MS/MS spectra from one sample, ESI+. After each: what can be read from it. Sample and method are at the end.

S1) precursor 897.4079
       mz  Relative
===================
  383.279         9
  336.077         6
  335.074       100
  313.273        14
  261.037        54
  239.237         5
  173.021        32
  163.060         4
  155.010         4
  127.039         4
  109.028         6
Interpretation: Ion formula probably C37H70O22P+. (p = 0.61). tR 6.8 min.
Structure candidates for C37H69O22P [M+H]+, most likely first: LPIM2(16:0/0:0), CCCCCCCCCCCCCCCC(=O)OCC(O)COP(=O)(O)OC1C(OC2OC(CO)C(O)C(O)C2O)C(O)C(O)C(O)C1OC1OC(CO)C(O)C(O)C1O (0.37); other (0.63)
Peaks: 383.279 C22H39O5+; 335.074 C9H20O11P+; 313.273 C19H37O3+; 261.037 C6H14O9P+; 239.237 C16H31O+; 173.021 C3H10O6P+; 155.010 C3H8O5P+; 109.028 C6H5O2+

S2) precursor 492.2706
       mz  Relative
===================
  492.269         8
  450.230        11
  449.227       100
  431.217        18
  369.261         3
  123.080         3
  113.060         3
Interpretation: A weak lead: LPE 16:0;O, C21H44NO8P, [M+Na]+. (p = 0.83). tR 6.7 min.
Peaks: 492.269 C21H44NNaO8P+ precursor; 449.227 C19H39NaO8P+ (C2H5N lost); 431.217 C19H37NaO7P+ (C2H7NO lost)

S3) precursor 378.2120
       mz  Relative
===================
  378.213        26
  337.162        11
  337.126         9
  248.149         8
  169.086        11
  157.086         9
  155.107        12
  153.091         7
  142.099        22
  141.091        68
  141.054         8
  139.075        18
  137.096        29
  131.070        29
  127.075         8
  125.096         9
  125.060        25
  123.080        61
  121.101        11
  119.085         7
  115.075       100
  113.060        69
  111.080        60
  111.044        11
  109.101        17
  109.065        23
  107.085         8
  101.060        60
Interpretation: Ion formula probably C17H32NO8+. (p = 0.58). tR 6.4 min.
Peaks: 378.213 C17H32NO8+ precursor; 248.149 C11H22NO5+ (C6H10O3 lost); 169.086 C9H13O3+; 157.086 C8H13O3+; 155.107 C9H15O2+; 153.091 C9H13O2+; 141.091 C8H13O2+; 141.054 C7H9O3+; 139.075 C8H11O2+; 137.096 C9H13O+; 131.070 C6H11O3+; 127.075 C7H11O2+; 125.096 C8H13O+; 125.060 C7H9O2+; 123.080 C8H11O+; 121.101 C9H13+; 119.085 C9H11+; 115.075 C6H11O2+; 113.060 C6H9O2+; 111.080 C7H11O+; 111.044 C6H7O2+; 109.101 C8H13+; 109.065 C7H9O+; 107.085 C8H11+; 101.060 C5H9O2+

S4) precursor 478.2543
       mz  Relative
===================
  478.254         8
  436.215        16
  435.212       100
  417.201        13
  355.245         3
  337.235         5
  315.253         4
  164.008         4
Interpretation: A weak lead: LPE 15:0;O, C20H42NO8P, [M+Na]+. (p = 0.85). tR 6.3 min.
Peaks: 478.254 C20H42NNaO8P+ precursor; 435.212 C18H37NaO8P+ (C2H5N lost); 417.201 C18H35NaO7P+ (C2H7NO lost); 337.235 C18H34NaO4+ (C2H8NO4P lost); 315.253 C18H35O4+ (C2H7NNaO4P lost)

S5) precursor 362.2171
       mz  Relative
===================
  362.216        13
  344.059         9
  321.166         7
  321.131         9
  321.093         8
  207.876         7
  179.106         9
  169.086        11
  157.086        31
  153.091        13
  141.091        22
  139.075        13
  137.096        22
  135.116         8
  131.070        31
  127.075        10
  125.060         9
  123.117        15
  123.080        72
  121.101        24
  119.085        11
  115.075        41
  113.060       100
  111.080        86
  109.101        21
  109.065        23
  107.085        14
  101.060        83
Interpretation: Likely formula C17H28O7 ([M+NH4]+, ion C17H32NO7+). (p = 0.75). tR 6.1 min.
Peaks: 362.216 C17H32NO7+ precursor; 179.106 C11H15O2+ (C6H17NO5 lost); 169.086 C9H13O3+ (C8H19NO4 lost); 157.086 C8H13O3+; 153.091 C9H13O2+; 141.091 C8H13O2+; 139.075 C8H11O2+; 137.096 C9H13O+; 135.116 C10H15+; 131.070 C6H11O3+; 127.075 C7H11O2+; 125.060 C7H9O2+; 123.117 C9H15+; 123.080 C8H11O+; 121.101 C9H13+; 119.085 C9H11+; 115.075 C6H11O2+; 113.060 C6H9O2+; 111.080 C7H11O+; 109.101 C8H13+; 109.065 C7H9O+; 107.085 C8H11+; 101.060 C5H9O2+

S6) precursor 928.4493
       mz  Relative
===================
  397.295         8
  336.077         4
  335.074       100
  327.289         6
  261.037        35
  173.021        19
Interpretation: Ion formula probably C38H75NO22P+. (p = 0.68). tR 7.1 min.
Structure candidates for C38H71O22P [M+NH4]+, most likely first: LPIM2(17:0/0:0), CCCCCCCCCCCCCCCCC(=O)OCC(O)COP(=O)(O)OC1C(OC2OC(CO)C(O)C(O)C2O)C(O)C(O)C(O)C1OC1OC(CO)C(O)C(O)C1O (0.48); other (0.52)
Peaks: 397.295 C23H41O5+; 335.074 C9H20O11P+; 327.289 C20H39O3+; 261.037 C6H14O9P+; 173.021 C3H10O6P+

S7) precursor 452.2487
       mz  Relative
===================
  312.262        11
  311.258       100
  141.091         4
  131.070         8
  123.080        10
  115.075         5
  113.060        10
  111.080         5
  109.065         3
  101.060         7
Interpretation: Ion formula probably C20H38NO10+. Another ion of the same compound would help confirm this. (p = 0.51). tR 6.7 min.
Peaks: 311.258 C19H35O3+ (CH3NO7 lost); 141.091 C8H13O2+; 131.070 C6H11O3+; 123.080 C8H11O+; 115.075 C6H11O2+; 113.060 C6H9O2+; 111.080 C7H11O+; 101.060 C5H9O2+

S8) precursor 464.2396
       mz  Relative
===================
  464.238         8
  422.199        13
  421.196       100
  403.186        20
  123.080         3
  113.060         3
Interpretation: A weak lead: LPE 14:0;O, C19H40NO8P, [M+Na]+. Another ion of the same compound would help confirm this. (p = 0.72). tR 5.9 min.
Peaks: 464.238 C19H40NNaO8P+ precursor; 421.196 C17H35NaO8P+ (C2H5N lost); 403.186 C17H33NaO7P+ (C2H7NO lost)

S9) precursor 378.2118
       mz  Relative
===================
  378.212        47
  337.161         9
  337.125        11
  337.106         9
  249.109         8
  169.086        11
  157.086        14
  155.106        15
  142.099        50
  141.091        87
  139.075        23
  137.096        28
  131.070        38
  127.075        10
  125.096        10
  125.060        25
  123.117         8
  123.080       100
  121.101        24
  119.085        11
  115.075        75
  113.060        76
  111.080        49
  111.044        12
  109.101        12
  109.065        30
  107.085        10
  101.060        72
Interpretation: Ion formula probably C17H32NO8+. (p = 0.58). tR 6.8 min.
Peaks: 378.212 C17H32NO8+ precursor; 169.086 C9H13O3+; 157.086 C8H13O3+; 155.106 C9H15O2+; 141.091 C8H13O2+; 139.075 C8H11O2+; 137.096 C9H13O+; 131.070 C6H11O3+; 127.075 C7H11O2+; 125.096 C8H13O+; 125.060 C7H9O2+; 123.117 C9H15+; 123.080 C8H11O+; 121.101 C9H13+; 119.085 C9H11+; 115.075 C6H11O2+; 113.060 C6H9O2+; 111.080 C7H11O+; 111.044 C6H7O2+; 109.101 C8H13+; 109.065 C7H9O+; 107.085 C8H11+; 101.060 C5H9O2+

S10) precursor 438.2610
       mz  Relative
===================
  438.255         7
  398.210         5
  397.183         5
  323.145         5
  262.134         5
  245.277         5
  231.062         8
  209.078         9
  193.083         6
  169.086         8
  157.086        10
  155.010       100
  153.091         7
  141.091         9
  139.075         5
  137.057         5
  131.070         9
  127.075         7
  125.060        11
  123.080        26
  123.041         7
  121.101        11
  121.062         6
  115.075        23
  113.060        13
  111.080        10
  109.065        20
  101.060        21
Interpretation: A weak lead: LPE 15:0;O, C20H42NO8P, [M+H-H2O]+. Another ion of the same compound would help confirm this. (p = 0.56). tR 6.3 min.
Peaks: 231.062 C6H16O7P+; 169.086 C9H13O3+; 157.086 C8H13O3+; 155.010 C3H8O5P+; 153.091 C9H13O2+; 141.091 C8H13O2+; 139.075 C8H11O2+; 131.070 C6H11O3+; 127.075 C7H11O2+; 125.060 C7H9O2+; 123.080 C8H11O+; 121.101 C9H13+; 115.075 C6H11O2+; 113.060 C6H9O2+; 111.080 C7H11O+; 109.065 C7H9O+; 101.060 C5H9O2+

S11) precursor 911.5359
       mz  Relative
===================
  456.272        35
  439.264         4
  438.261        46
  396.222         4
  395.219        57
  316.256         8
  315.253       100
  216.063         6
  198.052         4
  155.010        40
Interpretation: Ion formula probably C40H85N2O16P2+. Class: Glycerophospholipids. (p = 0.84). tR 6.3 min.
Peaks: 456.272 C20H43NO8P+; 438.261 C20H41NO7P+; 315.253 C18H35O4+; 216.063 C5H15NO6P+; 155.010 C3H8O5P+

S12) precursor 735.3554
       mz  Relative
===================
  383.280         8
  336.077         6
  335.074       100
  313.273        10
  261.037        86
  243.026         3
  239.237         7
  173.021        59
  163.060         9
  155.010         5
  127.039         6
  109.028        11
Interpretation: Tentatively LPIM1(16:0/0:0), CCCCCCCCCCCCCCCC(=O)OCC(O)COP(=O)(O)OC1C(O)C(O)C(O)C(O)C1OC1OC(CO)C(O)C(O)C1O or a related isomer (C31H59O17P, [M+H]+). (p = 0.52). tR 6.8 min.
Structure candidates for C31H59O17P [M+H]+, most likely first: LPIM1(16:0/0:0), CCCCCCCCCCCCCCCC(=O)OCC(O)COP(=O)(O)OC1C(O)C(O)C(O)C(O)C1OC1OC(CO)C(O)C(O)C1O (0.52); other (0.48)
Peaks: 383.280 C22H39O5+; 335.074 C9H20O11P+; 313.273 C19H37O3+; 261.037 C6H14O9P+; 239.237 C16H31O+; 173.021 C3H10O6P+; 163.060 C6H11O5+; 155.010 C3H8O5P+; 127.039 C6H7O3+; 109.028 C6H5O2+

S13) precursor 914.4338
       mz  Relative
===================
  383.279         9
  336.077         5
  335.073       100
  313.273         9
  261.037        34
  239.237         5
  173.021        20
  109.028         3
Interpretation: Ion formula probably C37H73NO22P+. (p = 0.58). tR 6.8 min.
Structure candidates for C37H69O22P [M+NH4]+, most likely first: LPIM2(16:0/0:0), CCCCCCCCCCCCCCCC(=O)OCC(O)COP(=O)(O)OC1C(OC2OC(CO)C(O)C(O)C2O)C(O)C(O)C(O)C1OC1OC(CO)C(O)C(O)C1O (0.19); other (0.81)
Peaks: 383.279 C22H39O5+; 335.073 C9H20O11P+; 313.273 C19H37O3+; 261.037 C6H14O9P+; 239.237 C16H31O+; 173.021 C3H10O6P+

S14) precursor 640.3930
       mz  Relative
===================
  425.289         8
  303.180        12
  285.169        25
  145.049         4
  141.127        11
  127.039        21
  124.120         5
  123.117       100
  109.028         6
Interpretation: Ion formula probably C31H54N5O9+. Another ion of the same compound would help confirm this. (p = 0.57). tR 7.1 min.
Peaks: 425.289 C24H41O6+; 145.049 C6H9O4+; 141.127 C9H17O+; 127.039 C6H7O3+; 123.117 C9H15+; 109.028 C6H5O2+

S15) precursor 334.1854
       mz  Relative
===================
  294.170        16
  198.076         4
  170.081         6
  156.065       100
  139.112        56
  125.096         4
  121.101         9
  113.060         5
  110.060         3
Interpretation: Ion formula probably C15H28NO7+. A better scan would help confirm this. (p = 0.83). tR 4.4 min.
Peaks: 170.081 C8H12NO3+ (C7H16O4 lost); 156.065 C7H10NO3+ (C8H18O4 lost); 139.112 C9H15O+ (C6H13NO6 lost); 125.096 C8H13O+; 121.101 C9H13+; 113.060 C6H9O2+

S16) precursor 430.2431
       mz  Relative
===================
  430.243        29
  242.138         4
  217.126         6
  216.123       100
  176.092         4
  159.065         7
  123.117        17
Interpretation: [M+H]+ of C21H35NO8, probably COC(=O)CCC(=O)OCCN1C(C)(C)CC(OC(=O)CCC(=O)OC)CC1(C)C. Class: Carboxylic acids and derivatives. (p = 0.77). tR 3.0 min.
Structure candidates for C21H35NO8 [M+H]+, most likely first: COC(=O)CCC(=O)OCCN1C(C)(C)CC(OC(=O)CCC(=O)OC)CC1(C)C (0.77); other (0.23)
Peaks: 430.243 C21H36NO8+ precursor; 216.123 C10H18NO4+; 176.092 C7H14NO4+; 159.065 C7H11O4+; 123.117 C9H15+

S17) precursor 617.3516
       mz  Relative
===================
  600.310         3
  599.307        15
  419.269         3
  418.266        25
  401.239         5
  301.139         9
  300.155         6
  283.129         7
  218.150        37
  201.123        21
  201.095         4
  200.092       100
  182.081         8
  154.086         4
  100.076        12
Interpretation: Tentatively O=C1CCC(=O)N(O)CCCCCNC(=O)CCC(=O)N(O)CCCCCN(O)C(=O)CCC(=O)N(O)CCCCCN1 or a related isomer (C27H48N6O10, [M+H]+). Class: Macrolactams. A better scan would help confirm this. (p = 0.51). tR 2.6 min.
Peaks: 418.266 C18H36N5O6+ (C9H13NO4 lost); 300.155 C13H22N3O5+; 218.150 C9H20N3O3+; 201.123 C9H17N2O3+; 200.092 C9H14NO4+; 182.081 C9H12NO3+; 154.086 C8H12NO2+; 100.076 C5H10NO+

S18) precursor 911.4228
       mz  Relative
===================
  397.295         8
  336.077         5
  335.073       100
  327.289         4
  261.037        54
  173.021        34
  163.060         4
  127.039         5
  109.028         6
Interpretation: Ion formula probably C38H72O22P+. (p = 0.68). tR 7.0 min.
Structure candidates for C38H71O22P [M+H]+, most likely first: LPIM2(17:0/0:0), CCCCCCCCCCCCCCCCC(=O)OCC(O)COP(=O)(O)OC1C(OC2OC(CO)C(O)C(O)C2O)C(O)C(O)C(O)C1OC1OC(CO)C(O)C(O)C1O (0.44); other (0.56)
Peaks: 397.295 C23H41O5+; 335.073 C9H20O11P+; 261.037 C6H14O9P+; 173.021 C3H10O6P+; 127.039 C6H7O3+; 109.028 C6H5O2+

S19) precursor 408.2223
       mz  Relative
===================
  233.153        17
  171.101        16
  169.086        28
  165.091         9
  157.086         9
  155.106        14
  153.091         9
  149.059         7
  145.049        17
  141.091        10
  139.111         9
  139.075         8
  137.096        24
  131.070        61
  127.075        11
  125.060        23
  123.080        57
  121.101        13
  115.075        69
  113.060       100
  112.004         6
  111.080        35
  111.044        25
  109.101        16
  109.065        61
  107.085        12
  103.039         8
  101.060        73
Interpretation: Likely formula C18H30O9 ([M+NH4]+, ion C18H34NO9+). (p = 0.76). tR 4.8 min.
Peaks: 233.153 C15H21O2+ (C3H13NO7 lost); 171.101 C9H15O3+; 169.086 C9H13O3+; 165.091 C10H13O2+; 157.086 C8H13O3+; 155.106 C9H15O2+; 153.091 C9H13O2+; 149.059 C9H9O2+; 145.049 C6H9O4+; 141.091 C8H13O2+; 139.111 C9H15O+; 139.075 C8H11O2+; 137.096 C9H13O+; 131.070 C6H11O3+; 127.075 C7H11O2+; 125.060 C7H9O2+; 123.080 C8H11O+; 121.101 C9H13+; 115.075 C6H11O2+; 113.060 C6H9O2+; 111.080 C7H11O+; 111.044 C6H7O2+; 109.101 C8H13+; 109.065 C7H9O+; 107.085 C8H11+; 103.039 C4H7O3+; 101.060 C5H9O2+

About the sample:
Organism or sample type: Streptomyces sp.
MS platform: Q Exactive
Preparation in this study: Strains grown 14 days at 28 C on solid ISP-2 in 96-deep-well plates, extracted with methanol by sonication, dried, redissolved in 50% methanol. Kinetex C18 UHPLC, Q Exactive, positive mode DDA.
Medium: ISP-2 agar
Material: culture extract
Method: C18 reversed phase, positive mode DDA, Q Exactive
Extract: methanol
Time: 14 days
Project: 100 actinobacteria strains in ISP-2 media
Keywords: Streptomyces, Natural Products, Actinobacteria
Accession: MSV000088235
